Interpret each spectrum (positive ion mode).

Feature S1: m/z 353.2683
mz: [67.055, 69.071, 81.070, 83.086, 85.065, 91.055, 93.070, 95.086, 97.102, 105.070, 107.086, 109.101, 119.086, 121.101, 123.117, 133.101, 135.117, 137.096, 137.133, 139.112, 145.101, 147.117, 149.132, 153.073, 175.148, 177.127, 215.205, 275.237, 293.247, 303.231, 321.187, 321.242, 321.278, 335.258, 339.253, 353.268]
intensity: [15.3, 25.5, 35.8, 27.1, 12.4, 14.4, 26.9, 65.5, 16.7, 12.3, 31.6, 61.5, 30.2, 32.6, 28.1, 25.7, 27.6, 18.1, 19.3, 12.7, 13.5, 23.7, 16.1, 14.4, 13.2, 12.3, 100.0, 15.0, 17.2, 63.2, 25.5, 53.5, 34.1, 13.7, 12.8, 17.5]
label: ["C5H7+", "C5H9+", "C6H9+", "C6H11+", "C5H9O+", "C7H7+", "C7H9+", "C7H11+", "C7H13+", "C8H9+", "C8H11+", "C8H13+", "C9H11+", "C9H13+", "C9H15+", "C10H13+", "C10H15+", "C9H13O+", "C10H17+", "C9H15O+", "C11H13+", "C11H15+", "C11H17+", null, "C13H19+", "C12H17O+", null, "C19H31O+ (loss of C2H6O3)", "C19H33O2+ (loss of C2H4O2)", null, null, "C20H33O3+ (loss of CH4O)", null, "C21H35O3+ (loss of H2O)", null, "precursor"]
ID: The ion is C21H37O4+. Estimated probability 1.00. Retention time: 640 s.

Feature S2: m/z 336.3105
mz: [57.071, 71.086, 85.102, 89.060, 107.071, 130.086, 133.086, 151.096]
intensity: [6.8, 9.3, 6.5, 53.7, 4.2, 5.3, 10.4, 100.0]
label: ["C4H9+", "C5H11+", "C6H13+", null, "C4H11O3+", null, null, "C6H15O4+"]
ID: [M+NH4]+ of C18H38O4; probably Triethylene Glycol Monododecyl Ether, CCCCCCCCCCCCOCCOCCOCCO or a near isomer. Class: Organooxygen compounds. Estimated probability 0.70. Retention time: 628 s.
Candidates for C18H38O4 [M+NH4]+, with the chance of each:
Triethylene Glycol Monododecyl Ether, CCCCCCCCCCCCOCCOCCOCCO, p=0.70
2-[2-[2-(10-methylundecoxy)ethoxy]ethoxy]ethanol, CC(C)CCCCCCCCCOCCOCCOCCO, p=0.06
2-[2-[2-(3-methylundecoxy)ethoxy]ethoxy]ethanol, CCCCCCCCC(C)CCOCCOCCOCCO, p=0.05
2-[2-[2-(9-methylundecoxy)ethoxy]ethoxy]ethanol, CCC(C)CCCCCCCCOCCOCCOCCO, p=0.04
2-[2-[2-(5-methylundecoxy)ethoxy]ethoxy]ethanol, CCCCCCC(C)CCCCOCCOCCOCCO, p=0.03
other, p=0.12

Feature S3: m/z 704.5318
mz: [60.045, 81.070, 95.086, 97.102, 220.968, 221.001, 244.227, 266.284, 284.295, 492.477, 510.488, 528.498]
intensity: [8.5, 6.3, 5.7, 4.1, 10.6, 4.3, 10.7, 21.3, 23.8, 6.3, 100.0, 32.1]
label: ["C2H6NO+", "C6H9+", "C7H11+", "C7H13+", null, null, "C14H30NO2+", "C18H36N+", "C18H38NO+", null, "C32H64NO3+", null]
ID: [M+H]+ of C38H73NO10; a weak lead is Alpha-Galactouronosylceramide II, CCCCCCCCCCCCCCCC(O)C(COC1OC(C(=O)O)C(O)C(O)C1O)NC(=O)C(O)CCCCCCCCCCCC or something close to it. Class: Sphingolipids. Estimated probability 0.68. Retention time: 640 s.
Candidates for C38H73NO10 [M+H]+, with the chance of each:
Alpha-Galactouronosylceramide II, CCCCCCCCCCCCCCCC(O)C(COC1OC(C(=O)O)C(O)C(O)C1O)NC(=O)C(O)CCCCCCCCCCCC, p=0.68
other, p=0.32

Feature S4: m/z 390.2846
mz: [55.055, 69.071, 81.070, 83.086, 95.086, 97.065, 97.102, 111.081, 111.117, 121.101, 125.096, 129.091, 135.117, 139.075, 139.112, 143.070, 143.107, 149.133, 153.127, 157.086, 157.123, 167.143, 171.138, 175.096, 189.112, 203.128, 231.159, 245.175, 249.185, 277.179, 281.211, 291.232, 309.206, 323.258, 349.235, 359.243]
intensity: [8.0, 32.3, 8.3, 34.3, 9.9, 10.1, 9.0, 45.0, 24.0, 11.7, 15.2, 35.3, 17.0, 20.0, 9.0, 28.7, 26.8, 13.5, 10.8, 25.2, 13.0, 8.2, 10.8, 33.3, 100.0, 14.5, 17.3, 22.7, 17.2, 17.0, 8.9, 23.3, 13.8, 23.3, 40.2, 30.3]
label: ["C4H7+", "C5H9+", "C6H9+", "C6H11+", "C7H11+", "C6H9O+", "C7H13+", "C7H11O+", "C8H15+", "C9H13+", "C8H13O+", "C7H13O2+", "C10H15+", "C8H11O2+", "C9H15O+", "C7H11O3+", "C8H15O2+", "C11H17+", "C10H17O+", "C8H13O3+", "C9H17O2+", "C11H19O+", "C10H19O2+", "C8H15O4+", "C9H17O4+", "C10H19O4+", "C12H23O4+", "C13H25O4+", null, null, null, "C19H31O2+ (loss of CH9NO4)", "C18H29O4+ (loss of C2H11NO2)", null, null, "C19H35O6+ (loss of CH5N)"]
ID: Ion C20H40NO6+, likely [M+NH4]+ of C20H36O6; structure open. Estimated probability 0.83. Retention time: 633 s.

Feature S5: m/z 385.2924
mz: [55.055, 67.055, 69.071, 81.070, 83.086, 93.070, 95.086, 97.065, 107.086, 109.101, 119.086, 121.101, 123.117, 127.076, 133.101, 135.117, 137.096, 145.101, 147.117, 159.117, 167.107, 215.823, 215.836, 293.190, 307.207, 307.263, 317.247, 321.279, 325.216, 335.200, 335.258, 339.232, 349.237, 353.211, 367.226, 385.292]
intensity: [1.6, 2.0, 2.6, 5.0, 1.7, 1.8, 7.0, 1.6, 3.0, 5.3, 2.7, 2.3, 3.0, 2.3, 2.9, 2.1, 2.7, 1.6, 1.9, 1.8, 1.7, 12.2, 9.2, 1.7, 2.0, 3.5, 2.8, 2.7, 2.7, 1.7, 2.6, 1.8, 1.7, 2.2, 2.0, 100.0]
label: ["C4H7+", "C5H7+", "C5H9+", "C6H9+", "C6H11+", "C7H9+", "C7H11+", "C6H9O+", "C8H11+", "C8H13+", "C9H11+", "C9H13+", "C9H15+", "C7H11O2+", "C10H13+", "C10H15+", "C9H13O+", "C11H13+", "C11H15+", "C12H15+", "C10H15O2+", null, null, null, null, "C20H35O2+ (loss of H7NaO3)", null, null, null, null, null, null, null, null, null, "precursor"]
ID: The ion is C20H42NaO5+. This ion alone may not settle the call. Estimated probability 0.97. Retention time: 629 s.

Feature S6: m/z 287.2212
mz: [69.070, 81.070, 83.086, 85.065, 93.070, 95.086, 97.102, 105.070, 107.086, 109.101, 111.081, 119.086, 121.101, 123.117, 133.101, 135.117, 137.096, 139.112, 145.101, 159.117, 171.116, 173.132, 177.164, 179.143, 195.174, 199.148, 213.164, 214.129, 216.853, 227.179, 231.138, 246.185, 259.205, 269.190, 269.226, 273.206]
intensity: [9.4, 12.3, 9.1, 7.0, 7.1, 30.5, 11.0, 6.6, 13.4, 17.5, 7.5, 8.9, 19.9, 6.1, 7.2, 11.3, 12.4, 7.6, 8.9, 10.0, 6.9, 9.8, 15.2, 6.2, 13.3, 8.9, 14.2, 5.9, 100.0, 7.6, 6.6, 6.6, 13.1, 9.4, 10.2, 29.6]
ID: The ion is C16H31O4+. Retention time: 646 s.

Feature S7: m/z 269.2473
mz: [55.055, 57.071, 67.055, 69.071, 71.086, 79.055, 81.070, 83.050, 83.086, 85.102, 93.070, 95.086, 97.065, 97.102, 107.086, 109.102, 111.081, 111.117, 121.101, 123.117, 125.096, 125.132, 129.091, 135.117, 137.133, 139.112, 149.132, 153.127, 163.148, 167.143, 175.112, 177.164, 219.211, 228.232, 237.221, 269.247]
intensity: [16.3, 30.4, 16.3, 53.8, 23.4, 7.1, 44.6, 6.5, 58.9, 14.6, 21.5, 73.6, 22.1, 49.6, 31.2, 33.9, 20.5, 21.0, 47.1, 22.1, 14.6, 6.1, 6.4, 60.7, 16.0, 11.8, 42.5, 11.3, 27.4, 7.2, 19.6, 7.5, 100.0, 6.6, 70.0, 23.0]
label: ["C4H7+", "C4H9+", "C5H7+", "C5H9+", "C5H11+", "C6H7+", "C6H9+", "C5H7O+", "C6H11+", "C6H13+", "C7H9+", "C7H11+", "C6H9O+", "C7H13+", "C8H11+", "C8H13+", "C7H11O+", "C8H15+", "C9H13+", "C9H15+", "C8H13O+", "C9H17+", "C7H13O2+", "C10H15+", "C10H17+", "C9H15O+", null, "C10H17O+", null, "C11H19O+", null, null, "C16H27+ (loss of CH6O2)", null, "C16H29O+ (loss of CH4O)", "precursor"]
ID: The ion is C17H33O2+. Class: Fatty Acyls. Estimated probability 1.00. Retention time: 644 s.

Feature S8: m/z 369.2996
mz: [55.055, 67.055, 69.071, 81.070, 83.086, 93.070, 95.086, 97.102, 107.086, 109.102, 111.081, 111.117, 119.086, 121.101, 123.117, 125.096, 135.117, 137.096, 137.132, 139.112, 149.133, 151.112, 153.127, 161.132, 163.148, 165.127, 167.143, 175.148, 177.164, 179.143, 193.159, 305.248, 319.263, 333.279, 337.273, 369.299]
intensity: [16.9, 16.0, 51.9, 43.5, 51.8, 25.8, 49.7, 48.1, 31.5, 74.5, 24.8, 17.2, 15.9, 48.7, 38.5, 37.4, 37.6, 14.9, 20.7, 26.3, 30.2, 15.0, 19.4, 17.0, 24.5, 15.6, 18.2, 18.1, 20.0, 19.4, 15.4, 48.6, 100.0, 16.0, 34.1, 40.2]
label: ["C4H7+", "C5H7+", "C5H9+", "C6H9+", "C6H11+", "C7H9+", "C7H11+", "C7H13+", "C8H11+", "C8H13+", "C7H11O+", "C8H15+", "C9H11+", "C9H13+", "C9H15+", "C8H13O+", "C10H15+", "C9H13O+", "C10H17+", "C9H15O+", "C11H17+", "C10H15O+", "C10H17O+", "C12H17+", "C12H19+", "C11H17O+", "C11H19O+", "C13H19+", "C13H21+", "C12H19O+", "C13H21O+", "C20H33O2+ (loss of C2H8O2)", "C21H35O2+ (loss of CH6O2)", "C22H37O2+ (loss of 2 H2O)", "C21H37O3+ (loss of CH4O)", "precursor"]
ID: Ion C22H41O4+, likely [M+H]+ of C22H40O4; structure open. Class: Fatty Acyls. Estimated probability 0.85. Retention time: 659 s.

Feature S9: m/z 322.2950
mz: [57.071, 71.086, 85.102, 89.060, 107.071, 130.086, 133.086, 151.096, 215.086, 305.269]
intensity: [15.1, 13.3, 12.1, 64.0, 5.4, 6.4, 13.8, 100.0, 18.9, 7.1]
label: ["C4H9+", "C5H11+", "C6H13+", null, "C4H11O3+", null, null, "C6H15O4+", null, "C17H37O4+ (loss of NH3)"]
ID: [M+NH4]+ of C17H36O4; probably 2-[2-(2-undecoxyethoxy)ethoxy]ethanol, CCCCCCCCCCCOCCOCCOCCO or a near isomer. Class: Organooxygen compounds. Estimated probability 0.72. Retention time: 628 s.
Candidates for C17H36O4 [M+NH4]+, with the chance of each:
2-[2-(2-undecoxyethoxy)ethoxy]ethanol, CCCCCCCCCCCOCCOCCOCCO, p=0.72
other, p=0.28

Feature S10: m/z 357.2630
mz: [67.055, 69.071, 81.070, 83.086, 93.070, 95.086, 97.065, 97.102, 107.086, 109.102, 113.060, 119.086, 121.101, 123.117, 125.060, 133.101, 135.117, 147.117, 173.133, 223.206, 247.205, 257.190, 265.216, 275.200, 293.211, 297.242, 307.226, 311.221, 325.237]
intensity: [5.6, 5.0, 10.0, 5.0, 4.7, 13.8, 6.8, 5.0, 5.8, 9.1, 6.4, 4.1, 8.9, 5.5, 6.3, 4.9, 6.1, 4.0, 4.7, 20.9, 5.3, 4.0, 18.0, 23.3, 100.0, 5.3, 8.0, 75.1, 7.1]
label: ["C5H7+", "C5H9+", "C6H9+", "C6H11+", "C7H9+", "C7H11+", "C6H9O+", "C7H13+", "C8H11+", "C8H13+", "C6H9O2+", "C9H11+", "C9H13+", "C9H15+", "C7H9O2+", "C10H13+", "C10H15+", "C11H15+", "C13H17+", "C15H27O+", "C17H27O+", "C18H25O+", "C17H29O2+ (loss of C3H8O3)", "C18H27O2+ (loss of C2H10O3)", "C18H29O3+ (loss of C2H8O2)", null, null, "C18H31O4+ (loss of C2H6O)", "C19H33O4+ (loss of CH4O)"]
ID: Ion C20H37O5+, likely [M+H]+ of C20H36O5; structure open. Estimated probability 0.89. Retention time: 638 s.

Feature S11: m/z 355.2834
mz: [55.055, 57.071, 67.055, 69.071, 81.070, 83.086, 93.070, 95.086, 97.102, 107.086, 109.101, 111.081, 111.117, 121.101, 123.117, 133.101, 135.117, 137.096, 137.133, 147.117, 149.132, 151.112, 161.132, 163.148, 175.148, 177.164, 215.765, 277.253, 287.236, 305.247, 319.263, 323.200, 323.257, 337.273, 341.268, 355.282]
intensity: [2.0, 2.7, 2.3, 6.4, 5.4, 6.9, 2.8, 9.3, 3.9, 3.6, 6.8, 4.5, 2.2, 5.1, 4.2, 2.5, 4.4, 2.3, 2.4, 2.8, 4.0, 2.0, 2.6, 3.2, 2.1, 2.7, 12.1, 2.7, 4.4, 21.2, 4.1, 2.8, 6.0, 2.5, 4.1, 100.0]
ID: Mass differences fit H2O to 337.273, CH4O to 323.257, 2 H2O to 319.263. Small ions: 163.148 C12H19+, 151.112 C10H15O+, 149.132 C11H17+, 137.133 C10H17+, 137.096 C9H13O+, 135.117 C10H15+, 133.101 C10H13+, 123.117 C9H15+, 121.101 C9H13+, 111.117 C8H15+, 111.081 C7H11O+, 109.101 C8H13+, 107.086 C8H11+, 97.102 C7H13+, 95.086 C7H11+, 93.070 C7H9+, 83.086 C6H11+, 81.070 C6H9+, 69.071 C5H9+, 67.055 C5H7+. Formula: undetermined. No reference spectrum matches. Retention time: 648 s.

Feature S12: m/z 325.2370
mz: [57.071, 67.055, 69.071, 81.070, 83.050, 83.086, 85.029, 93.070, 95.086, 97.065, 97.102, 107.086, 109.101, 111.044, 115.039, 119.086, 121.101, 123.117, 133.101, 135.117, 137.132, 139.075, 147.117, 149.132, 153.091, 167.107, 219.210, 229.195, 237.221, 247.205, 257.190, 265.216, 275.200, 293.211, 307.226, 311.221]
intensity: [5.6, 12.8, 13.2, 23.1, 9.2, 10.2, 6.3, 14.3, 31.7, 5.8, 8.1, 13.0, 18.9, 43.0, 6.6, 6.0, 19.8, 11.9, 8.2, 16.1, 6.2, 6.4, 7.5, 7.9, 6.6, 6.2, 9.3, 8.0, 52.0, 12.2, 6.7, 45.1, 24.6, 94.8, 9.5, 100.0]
label: ["C4H9+", "C5H7+", "C5H9+", "C6H9+", "C5H7O+", "C6H11+", "C4H5O2+", "C7H9+", "C7H11+", "C6H9O+", "C7H13+", "C8H11+", "C8H13+", "C6H7O2+", "C5H7O3+", "C9H11+", "C9H13+", "C9H15+", "C10H13+", "C10H15+", "C10H17+", "C8H11O2+", "C11H15+", "C11H17+", "C9H13O2+", "C10H15O2+", "C16H27+", "C17H25+ (loss of C2H8O4)", "C16H29O+ (loss of C3H4O3)", "C17H27O+ (loss of C2H6O3)", "C18H25O+ (loss of CH8O3)", "C17H29O2+ (loss of C2H4O2)", "C18H27O2+ (loss of CH6O2)", null, null, null]
ID: Ion C19H33O4+, likely [M+H]+ of C19H32O4; structure open. Estimated probability 0.71. Retention time: 646 s.

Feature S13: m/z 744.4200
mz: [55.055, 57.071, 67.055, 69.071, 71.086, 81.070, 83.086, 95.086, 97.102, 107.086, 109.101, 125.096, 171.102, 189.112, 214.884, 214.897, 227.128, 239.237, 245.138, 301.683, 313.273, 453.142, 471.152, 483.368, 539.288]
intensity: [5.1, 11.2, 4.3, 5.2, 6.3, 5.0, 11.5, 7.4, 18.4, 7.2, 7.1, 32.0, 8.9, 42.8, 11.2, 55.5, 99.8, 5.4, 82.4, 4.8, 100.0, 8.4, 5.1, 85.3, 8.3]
label: ["C4H7+", "C4H9+", "C5H7+", "C5H9+", "C5H11+", "C6H9+", "C6H11+", "C7H11+", "C7H13+", "C8H11+", "C8H13+", "C8H13O+", "C9H15O3+", "C9H17O4+", null, null, "C12H19O4+", "C16H31O+", "C12H21O5+", null, "C19H37O3+", null, null, null, null]
ID: A weak lead: SQDG 25:1;O2, C34H62O14S, [M+NH4]+. Estimated probability 0.89. Retention time: 658 s.

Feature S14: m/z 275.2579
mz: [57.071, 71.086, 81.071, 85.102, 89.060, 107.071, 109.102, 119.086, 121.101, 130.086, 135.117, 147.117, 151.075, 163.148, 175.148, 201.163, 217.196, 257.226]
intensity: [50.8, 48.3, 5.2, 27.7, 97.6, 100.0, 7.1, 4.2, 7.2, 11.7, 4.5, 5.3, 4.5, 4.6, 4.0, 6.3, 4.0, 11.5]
label: ["C4H9+", "C5H11+", "C6H9+", "C6H13+", null, "C4H11O3+", "C8H13+", null, "C9H13+", null, "C10H15+", null, null, null, null, null, null, null]
ID: [M+H]+ of C16H34O3; probably 2-(2-dodecoxyethoxy)ethanol, CCCCCCCCCCCCOCCOCCO or a near isomer. Class: Organooxygen compounds. Estimated probability 0.74. Retention time: 656 s.
Candidates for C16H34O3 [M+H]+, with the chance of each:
2-(2-dodecoxyethoxy)ethanol, CCCCCCCCCCCCOCCOCCO, p=0.74
other, p=0.26

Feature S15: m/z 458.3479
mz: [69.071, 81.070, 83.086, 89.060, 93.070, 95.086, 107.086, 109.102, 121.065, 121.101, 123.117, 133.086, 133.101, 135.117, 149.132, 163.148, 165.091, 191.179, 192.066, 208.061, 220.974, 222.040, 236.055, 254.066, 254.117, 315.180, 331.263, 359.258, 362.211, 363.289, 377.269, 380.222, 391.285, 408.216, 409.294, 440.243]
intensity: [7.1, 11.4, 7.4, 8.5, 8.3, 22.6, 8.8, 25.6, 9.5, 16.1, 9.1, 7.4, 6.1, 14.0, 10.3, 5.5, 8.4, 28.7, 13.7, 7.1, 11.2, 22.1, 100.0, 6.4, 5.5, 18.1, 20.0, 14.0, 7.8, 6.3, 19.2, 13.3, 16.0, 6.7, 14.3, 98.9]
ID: Ion C25H48NO6+, likely [M+NH4]+ of C25H44O6; structure open. Retention time: 639 s.

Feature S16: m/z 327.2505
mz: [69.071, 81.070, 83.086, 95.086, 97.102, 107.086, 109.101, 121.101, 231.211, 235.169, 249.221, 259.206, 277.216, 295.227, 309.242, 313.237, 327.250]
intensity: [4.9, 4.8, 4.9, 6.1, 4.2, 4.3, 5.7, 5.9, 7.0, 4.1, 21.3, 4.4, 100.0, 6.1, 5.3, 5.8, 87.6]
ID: The ion is C17H36NaO4+. This ion alone may not settle the call. Retention time: 632 s.

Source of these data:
Source given for the study: Synechococcus and Environmental
Acquired on: Q-Exactive HF
Preparation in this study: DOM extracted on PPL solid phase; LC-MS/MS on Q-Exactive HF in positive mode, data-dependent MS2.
Run details: method: Q-Exactive HF, positive mode, MS2
Dataset: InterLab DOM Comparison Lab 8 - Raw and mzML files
